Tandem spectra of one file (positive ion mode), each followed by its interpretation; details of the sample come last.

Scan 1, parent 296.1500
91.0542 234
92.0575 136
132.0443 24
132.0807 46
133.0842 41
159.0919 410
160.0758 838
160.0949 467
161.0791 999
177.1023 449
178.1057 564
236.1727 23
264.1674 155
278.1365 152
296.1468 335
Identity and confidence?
By mass alone: 159.0919 C10H11N2+, 91.0542 C7H7+. Often a marker: 159.0919 (tryptophan immonium), 91.0542 (benzyl or tropylium); isomers are possible. Formula: undetermined. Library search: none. It comes off at 400 s.

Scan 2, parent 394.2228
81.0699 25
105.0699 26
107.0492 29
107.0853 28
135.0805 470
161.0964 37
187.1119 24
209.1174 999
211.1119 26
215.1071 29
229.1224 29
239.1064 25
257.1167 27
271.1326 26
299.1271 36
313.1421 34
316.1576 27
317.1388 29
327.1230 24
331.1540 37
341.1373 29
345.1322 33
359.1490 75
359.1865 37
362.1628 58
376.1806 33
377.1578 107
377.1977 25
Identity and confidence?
[M+NH4]+ of C21H28O6; probably Bisphenol A bis(2,3-dihydroxypropyl) ether, CC(C)(c1ccc(OCC(O)CO)cc1)c1ccc(OCC(O)CO)cc1 or a near isomer. Likely class: Benzene and substituted derivatives. Estimated probability 0.87. It comes off at 400 s.
Possible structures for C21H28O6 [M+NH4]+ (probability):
- Bisphenol A bis(2,3-dihydroxypropyl) ether, CC(C)(c1ccc(OCC(O)CO)cc1)c1ccc(OCC(O)CO)cc1: 0.43
- something else: 0.57
Assigned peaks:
- 135.0805 C9H11O+
- 209.1174 C12H17O3+

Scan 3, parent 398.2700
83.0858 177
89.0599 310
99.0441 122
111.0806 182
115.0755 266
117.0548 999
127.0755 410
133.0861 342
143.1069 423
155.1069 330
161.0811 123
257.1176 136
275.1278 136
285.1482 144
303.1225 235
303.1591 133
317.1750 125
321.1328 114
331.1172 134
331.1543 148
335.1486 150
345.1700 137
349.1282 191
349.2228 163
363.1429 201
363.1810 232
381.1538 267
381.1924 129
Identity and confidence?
By mass alone: 161.0811 C7H13O4+, 155.1069 C9H15O2+, 143.1069 C8H15O2+, 133.0861 C6H13O3+, 127.0755 C7H11O2+, 117.0548 C5H9O3+, 115.0755 C6H11O2+, 111.0806 C7H11O+, 99.0441 C5H7O2+, 89.0599 C4H9O2+, 83.0858 C6H11+. Often a marker: 133.0861 (polyethylene glycol unit), 89.0599 (polyethylene glycol unit); isomers are possible. Formula: undetermined. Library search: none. It comes off at 405 s.

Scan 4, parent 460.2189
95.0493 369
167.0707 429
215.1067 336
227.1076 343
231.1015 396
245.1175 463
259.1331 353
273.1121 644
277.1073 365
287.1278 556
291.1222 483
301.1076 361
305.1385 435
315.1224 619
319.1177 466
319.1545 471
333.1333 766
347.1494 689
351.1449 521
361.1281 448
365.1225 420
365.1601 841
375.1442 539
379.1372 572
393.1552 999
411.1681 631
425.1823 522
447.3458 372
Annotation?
Likely formula C21H30O10 ([M+NH4]+, ion C21H34NO10+). Estimated probability 0.87. It comes off at 406 s.
Assigned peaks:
- 95.0493 C6H7O+
- 167.0707 C9H11O3+
- 215.1067 C14H15O2+
- 227.1076 C15H15O2+
- 231.1015 C14H15O3+
- 245.1175 C15H17O3+
- 315.1224 C18H19O5+
- 319.1545 C18H23O5+
- 333.1333 C18H21O6+
- 347.1494 C19H23O6+
- 351.1449 C18H23O7+
- 361.1281 C19H21O7+ loss of C2H13NO3
- 365.1601 C19H25O7+ loss of C2H9NO3
- 375.1442 C20H23O7+ loss of CH11NO3
- 393.1552 C20H25O8+ loss of CH9NO2
- 425.1823 C21H29O9+ loss of H2O + NH3

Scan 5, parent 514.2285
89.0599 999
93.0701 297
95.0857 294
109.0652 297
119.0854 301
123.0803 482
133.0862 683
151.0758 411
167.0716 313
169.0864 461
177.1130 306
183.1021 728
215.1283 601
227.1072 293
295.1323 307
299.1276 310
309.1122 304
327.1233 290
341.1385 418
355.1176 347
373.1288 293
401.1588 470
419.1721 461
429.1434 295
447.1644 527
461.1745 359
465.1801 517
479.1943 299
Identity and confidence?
Likely formula C24H32O11 ([M+NH4]+, ion C24H36NO11+). This scan alone may not settle the call. Estimated probability 0.93. It comes off at 406 s.
Assigned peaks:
- 89.0599 C4H9O2+
- 93.0701 C7H9+
- 95.0857 C7H11+
- 109.0652 C7H9O+
- 119.0854 C9H11+
- 123.0803 C8H11O+
- 133.0862 C6H13O3+
- 151.0758 C9H11O2+
- 169.0864 C9H13O3+
- 177.1130 C8H17O4+
- 183.1021 C10H15O3+
- 215.1283 C11H19O4+
- 227.1072 C15H15O2+
- 447.1644 C23H27O9+ loss of CH9NO2

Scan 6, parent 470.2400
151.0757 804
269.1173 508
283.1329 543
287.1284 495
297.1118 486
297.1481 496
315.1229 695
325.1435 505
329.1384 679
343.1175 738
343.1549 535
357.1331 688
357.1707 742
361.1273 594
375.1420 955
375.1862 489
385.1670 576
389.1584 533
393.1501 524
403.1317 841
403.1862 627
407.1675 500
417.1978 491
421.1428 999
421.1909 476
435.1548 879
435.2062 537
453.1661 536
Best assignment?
Likely formula C23H32O9 ([M+NH4]+, ion C23H36NO9+). It comes off at 407 s.

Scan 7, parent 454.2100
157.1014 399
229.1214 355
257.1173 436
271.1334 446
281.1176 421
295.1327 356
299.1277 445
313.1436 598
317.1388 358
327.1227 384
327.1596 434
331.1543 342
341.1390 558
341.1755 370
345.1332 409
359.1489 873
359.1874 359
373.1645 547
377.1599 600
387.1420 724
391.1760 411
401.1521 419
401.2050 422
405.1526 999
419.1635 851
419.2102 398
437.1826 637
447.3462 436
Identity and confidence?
The ion is C22H32NO9+. Estimated probability 1.00. It comes off at 410 s.
Assigned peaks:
- 157.1014 C12H13+
- 257.1173 C16H17O3+
- 271.1334 C17H19O3+
- 295.1327 C19H19O3+
- 313.1436 C19H21O4+
- 317.1388 C18H21O5+
- 327.1227 C19H19O5+
- 327.1596 C20H23O4+
- 331.1543 C19H23O5+
- 341.1390 C20H21O5+
- 341.1755 C21H25O4+
- 345.1332 C19H21O6+
- 359.1489 C20H23O6+ loss of C2H9NO3
- 373.1645 C21H25O6+ loss of CH7NO3
- 377.1599 C20H25O7+ loss of C2H7NO2
- 391.1760 C21H27O7+ loss of CH5NO2
- 401.2050 C19H31NO8+•
- 437.1826 C22H29O9+ loss of NH3

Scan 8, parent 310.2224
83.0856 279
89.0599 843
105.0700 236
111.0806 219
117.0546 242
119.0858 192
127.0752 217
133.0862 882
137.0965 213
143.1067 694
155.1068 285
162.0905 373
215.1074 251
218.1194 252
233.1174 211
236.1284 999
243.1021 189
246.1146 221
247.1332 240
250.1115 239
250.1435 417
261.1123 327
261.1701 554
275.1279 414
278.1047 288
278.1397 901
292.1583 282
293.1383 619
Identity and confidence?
By mass alone: 133.0862 C6H13O3+, 105.0700 C8H9+, 89.0599 C4H9O2+, 83.0856 C6H11+. Often a marker: 133.0862 (polyethylene glycol unit), 89.0599 (polyethylene glycol unit); isomers are possible. Formula: undetermined. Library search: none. It comes off at 413 s.

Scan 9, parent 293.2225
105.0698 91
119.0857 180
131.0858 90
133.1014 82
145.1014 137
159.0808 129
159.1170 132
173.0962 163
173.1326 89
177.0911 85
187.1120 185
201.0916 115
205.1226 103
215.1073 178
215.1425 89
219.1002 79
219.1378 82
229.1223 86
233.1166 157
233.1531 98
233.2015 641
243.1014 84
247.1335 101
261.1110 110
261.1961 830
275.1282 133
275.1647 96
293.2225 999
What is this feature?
Tentative composition C17H29N2O2+. Estimated probability 0.53. It comes off at 414 s.
Assigned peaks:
- 105.0698 C8H9+
- 119.0857 C9H11+
- 131.0858 C10H11+
- 133.1014 C10H13+
- 145.1014 C11H13+
- 159.0808 C11H11O+
- 159.1170 C12H15+
- 173.1326 C13H17+
- 177.0911 C11H13O2+
- 205.1226 C13H17O2+ loss of C4H12N2
- 215.1425 C15H19O+ loss of C2H10N2O
- 219.1378 C14H19O2+ loss of C3H10N2
- 233.1531 C15H21O2+ loss of C2H8N2
- 233.2015 C15H25N2+ loss of C2H4O2
- 261.1961 C16H25N2O+ loss of CH4O
- 293.2225 C17H29N2O2+ precursor

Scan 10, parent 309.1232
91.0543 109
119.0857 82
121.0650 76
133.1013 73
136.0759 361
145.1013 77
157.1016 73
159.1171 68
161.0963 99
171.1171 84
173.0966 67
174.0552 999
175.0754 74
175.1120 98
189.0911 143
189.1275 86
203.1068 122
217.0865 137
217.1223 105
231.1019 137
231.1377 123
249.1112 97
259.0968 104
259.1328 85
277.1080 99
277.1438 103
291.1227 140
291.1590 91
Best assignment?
By mass alone: 171.1171 C13H15+, 159.1171 C12H15+, 157.1016 C12H13+, 145.1013 C11H13+, 136.0759 C8H10NO+, 133.1013 C10H13+, 121.0650 C8H9O+, 119.0857 C9H11+, 91.0543 C7H7+. Often a marker: 136.0759 (tyrosine immonium); isomers are possible. Formula: undetermined. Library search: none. It comes off at 417 s.

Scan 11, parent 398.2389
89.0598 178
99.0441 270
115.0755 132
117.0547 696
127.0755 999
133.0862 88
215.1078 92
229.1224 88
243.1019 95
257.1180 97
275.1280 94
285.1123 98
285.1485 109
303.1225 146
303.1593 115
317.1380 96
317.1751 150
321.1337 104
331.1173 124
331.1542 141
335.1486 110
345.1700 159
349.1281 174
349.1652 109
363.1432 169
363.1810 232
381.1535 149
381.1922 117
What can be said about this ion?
Tentative composition C17H36NO9+. Another ion of the same compound would help confirm this. Estimated probability 0.83. It comes off at 417 s.
Assigned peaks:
- 89.0598 C4H9O2+
- 99.0441 C5H7O2+
- 115.0755 C6H11O2+
- 117.0547 C5H9O3+
- 127.0755 C7H11O2+
- 133.0862 C6H13O3+
- 215.1078 C14H15O2+

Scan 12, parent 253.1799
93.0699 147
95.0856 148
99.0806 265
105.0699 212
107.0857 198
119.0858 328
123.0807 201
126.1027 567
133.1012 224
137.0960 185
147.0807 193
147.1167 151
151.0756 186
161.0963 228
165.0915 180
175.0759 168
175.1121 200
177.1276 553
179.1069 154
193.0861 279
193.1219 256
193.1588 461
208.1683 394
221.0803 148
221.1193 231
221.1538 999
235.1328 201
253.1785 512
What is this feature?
Likely formula C15H24O3 ([M+H]+, ion C15H25O3+). Estimated probability 0.88. It comes off at 419 s.
Assigned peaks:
- 93.0699 C7H9+
- 95.0856 C7H11+
- 99.0806 C6H11O+
- 105.0699 C8H9+
- 107.0857 C8H11+
- 119.0858 C9H11+
- 123.0807 C8H11O+
- 133.1012 C10H13+
- 137.0960 C9H13O+
- 147.1167 C11H15+
- 151.0756 C9H11O2+
- 165.0915 C10H13O2+ loss of C5H12O
- 175.1121 C12H15O+ loss of C3H10O2
- 177.1276 C12H17O+ loss of C3H8O2
- 179.1069 C11H15O2+ loss of C4H10O
- 193.1219 C12H17O2+ loss of C3H8O
- 193.1588 C13H21O+ loss of C2H4O2
- 221.1538 C14H21O2+ loss of CH4O
- 253.1785 C15H25O3+ precursor

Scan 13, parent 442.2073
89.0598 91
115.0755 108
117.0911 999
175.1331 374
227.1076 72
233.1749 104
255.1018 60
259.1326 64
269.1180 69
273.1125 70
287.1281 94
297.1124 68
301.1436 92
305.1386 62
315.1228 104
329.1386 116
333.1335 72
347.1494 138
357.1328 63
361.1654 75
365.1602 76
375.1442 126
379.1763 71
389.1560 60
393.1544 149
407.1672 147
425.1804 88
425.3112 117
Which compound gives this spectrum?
Likely formula C21H28O9 ([M+NH4]+, ion C21H32NO9+). Estimated probability 0.89. It comes off at 419 s.
Assigned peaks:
- 89.0598 C4H9O2+
- 115.0755 C6H11O2+
- 117.0911 C6H13O2+
- 175.1331 C9H19O3+
- 227.1076 C15H15O2+
- 233.1749 C12H25O4+
- 259.1326 C16H19O3+
- 297.1124 C18H17O4+
- 301.1436 C18H21O4+
- 305.1386 C17H21O5+
- 315.1228 C18H19O5+
- 329.1386 C19H21O5+
- 333.1335 C18H21O6+
- 347.1494 C19H23O6+ loss of C2H9NO3
- 357.1328 C20H21O6+ loss of CH11NO3
- 361.1654 C20H25O6+ loss of CH7NO3
- 365.1602 C19H25O7+ loss of C2H7NO2
- 375.1442 C20H23O7+ loss of CH9NO2
- 379.1763 C20H27O7+ loss of CH5NO2
- 393.1544 C20H25O8+ loss of CH7NO
- 425.1804 C21H29O9+ loss of NH3

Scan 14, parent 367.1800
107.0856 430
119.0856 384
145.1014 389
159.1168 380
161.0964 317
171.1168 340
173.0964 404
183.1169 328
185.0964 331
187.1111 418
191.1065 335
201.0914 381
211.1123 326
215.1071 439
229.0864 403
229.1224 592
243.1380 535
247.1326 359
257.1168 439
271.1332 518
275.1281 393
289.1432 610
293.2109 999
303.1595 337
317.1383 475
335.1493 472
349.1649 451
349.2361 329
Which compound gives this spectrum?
Reads as calcium adduct ion (CaC18H31O5+). Estimated probability 0.52. It comes off at 419 s.

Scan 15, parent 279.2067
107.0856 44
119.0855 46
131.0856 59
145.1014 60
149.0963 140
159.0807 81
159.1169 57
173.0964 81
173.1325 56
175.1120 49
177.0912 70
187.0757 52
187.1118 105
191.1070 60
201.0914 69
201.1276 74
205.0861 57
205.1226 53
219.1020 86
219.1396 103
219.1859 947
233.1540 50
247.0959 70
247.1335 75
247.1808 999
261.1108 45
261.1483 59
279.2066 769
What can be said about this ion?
Tentative composition C16H27N2O2+. This scan alone may not settle the call. Estimated probability 0.66. It comes off at 421 s.
Assigned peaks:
- 107.0856 C8H11+
- 119.0855 C9H11+
- 131.0856 C10H11+
- 145.1014 C11H13+
- 149.0963 C10H13O+
- 159.1169 C12H15+
- 173.1325 C13H17+
- 175.1120 C12H15O+
- 177.0912 C11H13O2+
- 187.1118 C13H15O+ loss of C3H12N2O
- 191.1070 C12H15O2+ loss of C4H12N2
- 201.1276 C14H17O+ loss of C2H10N2O
- 205.1226 C13H17O2+ loss of C3H10N2
- 219.1859 C14H23N2+ loss of C2H4O2
- 233.1540 C15H21O2+ loss of CH6N2
- 247.1808 C15H23N2O+ loss of CH4O
- 279.2066 C16H27N2O2+ precursor

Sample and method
Source given for the study: environmental samples
MS platform: Q Exactive
Preparation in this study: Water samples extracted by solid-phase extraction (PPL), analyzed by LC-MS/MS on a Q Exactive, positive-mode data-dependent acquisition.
Extract: solid-phase extraction (PPL)
Setting: coral reef, Moorea
Material: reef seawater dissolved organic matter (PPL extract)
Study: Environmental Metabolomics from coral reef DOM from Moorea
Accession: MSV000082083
